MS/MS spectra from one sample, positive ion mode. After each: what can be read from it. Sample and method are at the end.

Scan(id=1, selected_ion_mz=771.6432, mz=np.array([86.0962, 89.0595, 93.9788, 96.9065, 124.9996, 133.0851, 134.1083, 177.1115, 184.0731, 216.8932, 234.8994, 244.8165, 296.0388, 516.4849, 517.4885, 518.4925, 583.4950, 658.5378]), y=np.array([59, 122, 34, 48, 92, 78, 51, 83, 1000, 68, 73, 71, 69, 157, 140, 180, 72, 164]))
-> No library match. No confident formula. Low-mass fragments fit 89.0595 C4H9O2+, 86.0962 C5H12N+. It comes off at 483 s. Energy setting: 35.

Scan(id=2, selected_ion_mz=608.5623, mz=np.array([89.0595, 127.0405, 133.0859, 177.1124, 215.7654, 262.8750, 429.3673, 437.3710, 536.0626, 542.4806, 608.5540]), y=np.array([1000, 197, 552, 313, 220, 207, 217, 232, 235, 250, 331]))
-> Ion formula probably C38H74NO4+. This scan alone may not settle the call. Estimated probability 0.84. It comes off at 492 s. Energy setting: 35.

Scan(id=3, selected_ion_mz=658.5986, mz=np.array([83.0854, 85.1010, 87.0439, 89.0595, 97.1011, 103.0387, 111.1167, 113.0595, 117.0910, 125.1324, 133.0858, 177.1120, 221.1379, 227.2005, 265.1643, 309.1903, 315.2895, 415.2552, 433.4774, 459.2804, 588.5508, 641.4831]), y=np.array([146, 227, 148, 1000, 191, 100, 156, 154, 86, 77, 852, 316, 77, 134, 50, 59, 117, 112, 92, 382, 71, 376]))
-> Ion formula probably C39H80NO6+. Another ion of the same compound would help confirm this. Estimated probability 0.69. The spectrum may be mixed. It comes off at 488 s. Energy setting: 35.
Assigned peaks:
83.0854 C6H11+
85.1010 C6H13+
87.0439 C4H7O2+
97.1011 C7H13+
103.0387 C4H7O3+
111.1167 C8H15+
113.0595 C6H9O2+
117.0910 C6H13O2+
125.1324 C9H17+
227.2005 C14H27O2+
265.1643 C12H25O6+
315.2895 C19H39O3+
433.4774 C31H61+

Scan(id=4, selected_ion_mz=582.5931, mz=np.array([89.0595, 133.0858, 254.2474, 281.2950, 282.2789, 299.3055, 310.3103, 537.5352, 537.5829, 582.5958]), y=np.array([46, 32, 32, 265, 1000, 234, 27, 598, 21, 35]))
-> [M+NH4]+ of C36H72N2O2; a weak lead is N-[2-(hexadecanoylamino)ethyl]octadecanamide, CCCCCCCCCCCCCCCCCC(=O)NCCNC(=O)CCCCCCCCCCCCCCC or something close to it. Estimated probability 0.63. It comes off at 484 s. Energy setting: 35.
Chance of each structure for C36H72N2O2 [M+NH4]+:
0.63 N-[2-(hexadecanoylamino)ethyl]octadecanamide, CCCCCCCCCCCCCCCCCC(=O)NCCNC(=O)CCCCCCCCCCCCCCC
0.37 none of these
Assigned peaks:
281.2950 C18H37N2+
282.2789 C18H36NO+
299.3055 C18H39N2O+
537.5352 C34H69N2O2+ loss of C2H7N
582.5958 precursor

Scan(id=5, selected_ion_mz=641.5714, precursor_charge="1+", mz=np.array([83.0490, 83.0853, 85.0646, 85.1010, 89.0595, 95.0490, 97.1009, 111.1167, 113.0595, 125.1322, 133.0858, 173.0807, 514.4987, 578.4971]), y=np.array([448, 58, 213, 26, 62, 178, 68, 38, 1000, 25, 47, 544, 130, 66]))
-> Ion formula probably C39H77O6+. Estimated probability 0.61. It comes off at 483 s. Energy setting: 35.
Assigned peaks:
83.0490 C5H7O+
83.0853 C6H11+
85.0646 C5H9O+
95.0490 C6H7O+
97.1009 C7H13+
113.0595 C6H9O2+
173.0807 C8H13O4+

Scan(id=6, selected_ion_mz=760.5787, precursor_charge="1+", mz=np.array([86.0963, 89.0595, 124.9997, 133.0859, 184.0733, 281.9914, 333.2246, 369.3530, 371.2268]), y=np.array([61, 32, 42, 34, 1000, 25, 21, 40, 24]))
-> Ion formula probably C42H81NO8P+. It comes off at 491 s. Energy setting: 35.

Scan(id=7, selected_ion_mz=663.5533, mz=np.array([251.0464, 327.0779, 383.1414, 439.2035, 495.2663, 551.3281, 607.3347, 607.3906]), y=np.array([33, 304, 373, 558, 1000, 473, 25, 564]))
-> Ion formula probably C39H76NaO6+. Another ion of the same compound would help confirm this. Some main peaks are unassigned, so the spectrum may be mixed. The spectrum may be mixed. It comes off at 483 s. Energy setting: 35.

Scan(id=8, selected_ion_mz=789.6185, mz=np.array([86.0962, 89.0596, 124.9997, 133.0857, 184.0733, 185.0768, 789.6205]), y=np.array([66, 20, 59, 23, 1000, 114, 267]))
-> Lipid PC 36:1 (C44H86NO8P, [M+H]+); chains and positions are not fixed. The selected precursor is its M+1 isotope peak. Estimated probability 0.90. It comes off at 493 s. Energy setting: 35.

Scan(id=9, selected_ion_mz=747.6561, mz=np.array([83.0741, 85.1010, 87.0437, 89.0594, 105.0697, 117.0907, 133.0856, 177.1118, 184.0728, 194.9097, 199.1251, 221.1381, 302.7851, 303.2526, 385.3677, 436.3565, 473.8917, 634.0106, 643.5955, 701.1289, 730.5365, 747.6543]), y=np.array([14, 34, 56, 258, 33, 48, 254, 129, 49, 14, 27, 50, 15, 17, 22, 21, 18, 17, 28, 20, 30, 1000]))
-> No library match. No confident formula. Low-mass fragments fit 117.0907 C6H13O2+, 105.0697 C8H9+, 89.0594 C4H9O2+, 87.0437 C4H7O2+, 85.1010 C6H13+. The spectrum may be mixed. It comes off at 488 s. Energy setting: 35.

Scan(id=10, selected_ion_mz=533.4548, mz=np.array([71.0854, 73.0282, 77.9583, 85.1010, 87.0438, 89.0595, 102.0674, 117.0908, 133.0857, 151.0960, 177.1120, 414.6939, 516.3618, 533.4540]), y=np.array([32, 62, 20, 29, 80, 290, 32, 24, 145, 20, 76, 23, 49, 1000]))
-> Ion formula probably C32H62NaO4+. Another ion of the same compound would help confirm this. Estimated probability 0.75. The spectrum may be mixed. It comes off at 488 s. Energy setting: 35.
Assigned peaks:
71.0854 C5H11+
73.0282 C3H5O2+
85.1010 C6H13+
87.0438 C4H7O2+
117.0908 C6H13O2+
151.0960 C6H15O4+
533.4540 precursor

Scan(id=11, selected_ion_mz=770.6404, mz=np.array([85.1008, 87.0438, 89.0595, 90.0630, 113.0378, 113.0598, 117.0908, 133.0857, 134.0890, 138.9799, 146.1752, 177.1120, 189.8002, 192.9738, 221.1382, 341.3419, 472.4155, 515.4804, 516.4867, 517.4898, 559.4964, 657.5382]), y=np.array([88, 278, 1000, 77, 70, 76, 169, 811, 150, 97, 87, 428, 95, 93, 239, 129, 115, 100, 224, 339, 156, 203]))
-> Ion formula probably C45H86NO8+. The spectrum may be mixed. It comes off at 486 s. Energy setting: 35.

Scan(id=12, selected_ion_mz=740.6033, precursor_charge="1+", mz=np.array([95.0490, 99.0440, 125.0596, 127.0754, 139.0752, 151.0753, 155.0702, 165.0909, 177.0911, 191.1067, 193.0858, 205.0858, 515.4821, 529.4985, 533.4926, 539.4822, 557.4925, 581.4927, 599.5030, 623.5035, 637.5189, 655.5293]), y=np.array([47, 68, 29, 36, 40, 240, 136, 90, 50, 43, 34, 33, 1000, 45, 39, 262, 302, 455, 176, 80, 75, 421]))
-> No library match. No confident formula. Low-mass fragments fit 155.0702 C8H11O3+, 99.0440 C5H7O2+. It comes off at 484 s. Energy setting: 35.

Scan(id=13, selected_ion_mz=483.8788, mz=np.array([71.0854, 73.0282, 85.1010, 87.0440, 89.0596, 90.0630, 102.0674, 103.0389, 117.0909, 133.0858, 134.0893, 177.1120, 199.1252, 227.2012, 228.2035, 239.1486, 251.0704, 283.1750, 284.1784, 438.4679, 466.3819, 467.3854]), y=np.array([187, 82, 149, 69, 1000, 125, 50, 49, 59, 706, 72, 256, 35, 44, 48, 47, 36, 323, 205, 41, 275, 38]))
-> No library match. No confident formula. Low-mass fragments fit 117.0909 C6H13O2+, 89.0596 C4H9O2+, 87.0440 C4H7O2+, 85.1010 C6H13+, 73.0282 C3H5O2+, 71.0854 C5H11+. The spectrum may be mixed. It comes off at 494 s. Energy setting: 35.

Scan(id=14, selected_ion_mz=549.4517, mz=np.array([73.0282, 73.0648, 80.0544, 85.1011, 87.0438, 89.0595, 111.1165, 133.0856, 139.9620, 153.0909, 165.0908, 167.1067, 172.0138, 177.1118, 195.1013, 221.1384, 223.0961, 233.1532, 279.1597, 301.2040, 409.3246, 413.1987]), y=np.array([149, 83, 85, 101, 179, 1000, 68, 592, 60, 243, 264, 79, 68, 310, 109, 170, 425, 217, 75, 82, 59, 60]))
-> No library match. No confident formula. Low-mass fragments fit 167.1067 C10H15O2+, 111.1165 C8H15+, 89.0595 C4H9O2+, 87.0438 C4H7O2+, 85.1011 C6H13+, 73.0648 C4H9O+, 73.0282 C3H5O2+. The spectrum may be mixed. It comes off at 484 s. Energy setting: 35.

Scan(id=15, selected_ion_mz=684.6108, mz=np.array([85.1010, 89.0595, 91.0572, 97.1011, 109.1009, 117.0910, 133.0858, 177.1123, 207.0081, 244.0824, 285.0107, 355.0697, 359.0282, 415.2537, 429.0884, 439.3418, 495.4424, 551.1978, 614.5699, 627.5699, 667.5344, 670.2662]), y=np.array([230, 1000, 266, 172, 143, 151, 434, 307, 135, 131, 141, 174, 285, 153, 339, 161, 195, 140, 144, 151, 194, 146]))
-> Ion formula probably C41H82NO6+. This scan alone may not settle the call. It comes off at 483 s. Energy setting: 35.

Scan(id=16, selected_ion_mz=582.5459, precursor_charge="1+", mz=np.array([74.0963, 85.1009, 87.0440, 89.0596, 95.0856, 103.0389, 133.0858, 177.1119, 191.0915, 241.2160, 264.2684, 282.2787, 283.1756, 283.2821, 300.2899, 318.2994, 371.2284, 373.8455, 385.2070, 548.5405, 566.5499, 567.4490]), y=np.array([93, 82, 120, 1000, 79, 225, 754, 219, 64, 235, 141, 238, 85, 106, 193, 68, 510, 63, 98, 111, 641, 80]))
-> Ion formula probably C36H72NO4+. Estimated probability 0.57. It comes off at 487 s. Energy setting: 35.
Assigned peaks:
74.0963 C4H12N+
85.1009 C6H13+
87.0440 C4H7O2+
95.0856 C7H11+
103.0389 C4H7O3+
241.2160 C15H29O2+
264.2684 C18H34N+
282.2787 C18H36NO+
300.2899 C18H38NO2+
318.2994 C18H40NO3+

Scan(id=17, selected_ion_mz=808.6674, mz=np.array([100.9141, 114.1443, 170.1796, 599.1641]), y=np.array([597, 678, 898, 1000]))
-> Ion formula probably C48H90NO8+. This scan alone may not settle the call. Some main peaks are unassigned, so the spectrum may be mixed. It comes off at 487 s. Energy setting: 35.

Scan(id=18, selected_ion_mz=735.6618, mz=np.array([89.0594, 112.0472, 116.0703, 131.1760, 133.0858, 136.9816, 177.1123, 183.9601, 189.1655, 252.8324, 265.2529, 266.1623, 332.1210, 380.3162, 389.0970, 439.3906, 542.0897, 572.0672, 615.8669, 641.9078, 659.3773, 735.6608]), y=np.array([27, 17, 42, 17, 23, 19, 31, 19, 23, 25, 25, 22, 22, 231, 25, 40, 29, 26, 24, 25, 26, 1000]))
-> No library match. Ranked ion formulas (unconfirmed): C45H87N2O5+ 0.27. Low-mass fragments fit 116.0703 C5H10NO2+, 89.0594 C4H9O2+. It comes off at 493 s. Energy setting: 35.

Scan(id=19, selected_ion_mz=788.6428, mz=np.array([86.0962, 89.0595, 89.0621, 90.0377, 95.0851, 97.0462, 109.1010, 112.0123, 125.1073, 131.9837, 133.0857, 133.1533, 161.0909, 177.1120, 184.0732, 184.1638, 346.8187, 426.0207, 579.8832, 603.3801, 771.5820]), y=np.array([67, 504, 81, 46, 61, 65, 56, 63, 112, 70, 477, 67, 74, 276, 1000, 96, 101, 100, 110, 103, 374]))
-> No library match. No confident formula. Low-mass fragments fit 125.1073 C7H13N2+, 109.1010 C8H13+, 95.0851 C7H11+, 89.0595 C4H9O2+, 86.0962 C5H12N+. It comes off at 486 s. Energy setting: 35.

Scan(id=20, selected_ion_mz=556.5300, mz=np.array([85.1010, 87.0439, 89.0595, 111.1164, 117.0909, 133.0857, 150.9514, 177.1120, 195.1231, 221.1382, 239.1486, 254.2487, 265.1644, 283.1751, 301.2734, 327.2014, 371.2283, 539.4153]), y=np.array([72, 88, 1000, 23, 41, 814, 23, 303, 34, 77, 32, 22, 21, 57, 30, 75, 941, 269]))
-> Ion formula probably C34H70NO4+. Estimated probability 0.66. The spectrum may be mixed. It comes off at 491 s. Energy setting: 35.
Assigned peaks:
85.1010 C6H13+
87.0439 C4H7O2+
117.0909 C6H13O2+

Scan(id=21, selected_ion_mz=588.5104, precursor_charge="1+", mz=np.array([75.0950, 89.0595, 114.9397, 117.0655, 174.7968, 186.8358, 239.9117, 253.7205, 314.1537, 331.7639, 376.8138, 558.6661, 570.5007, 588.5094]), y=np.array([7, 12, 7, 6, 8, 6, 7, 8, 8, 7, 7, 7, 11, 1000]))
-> Likely inorganic or metal-containing ion. Estimated probability 0.65. It comes off at 492 s. Energy setting: 35.

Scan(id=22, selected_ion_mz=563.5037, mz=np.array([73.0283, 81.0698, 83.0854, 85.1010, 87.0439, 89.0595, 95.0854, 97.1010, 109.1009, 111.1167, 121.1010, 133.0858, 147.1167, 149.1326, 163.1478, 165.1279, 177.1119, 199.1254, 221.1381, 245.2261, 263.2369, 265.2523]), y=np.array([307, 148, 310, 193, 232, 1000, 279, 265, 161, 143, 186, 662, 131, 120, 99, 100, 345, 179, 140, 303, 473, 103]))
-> Ion formula probably C36H67O4+. Estimated probability 0.82. The spectrum may be mixed. It comes off at 496 s. Energy setting: 35.
Assigned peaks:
73.0283 C3H5O2+
81.0698 C6H9+
83.0854 C6H11+
85.1010 C6H13+
87.0439 C4H7O2+
95.0854 C7H11+
97.1010 C7H13+
109.1009 C8H13+
111.1167 C8H15+
121.1010 C9H13+
147.1167 C11H15+
149.1326 C11H17+
163.1478 C12H19+
165.1279 C11H17O+
245.2261 C18H29+
263.2369 C18H31O+
265.2523 C18H33O+

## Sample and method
Sample origin: Homo sapiens
Instrument: Obitrap ID-X Tribrid
Study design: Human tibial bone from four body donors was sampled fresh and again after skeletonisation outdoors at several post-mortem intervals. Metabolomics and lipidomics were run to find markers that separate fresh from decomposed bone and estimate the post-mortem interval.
This injection: method: reversed-phase C18, positive ESI, lipidomics; time: 834 days post-mortem; material: tibial bone; decomposition stage: Skeletonised; clinical group: deceased body donor
Data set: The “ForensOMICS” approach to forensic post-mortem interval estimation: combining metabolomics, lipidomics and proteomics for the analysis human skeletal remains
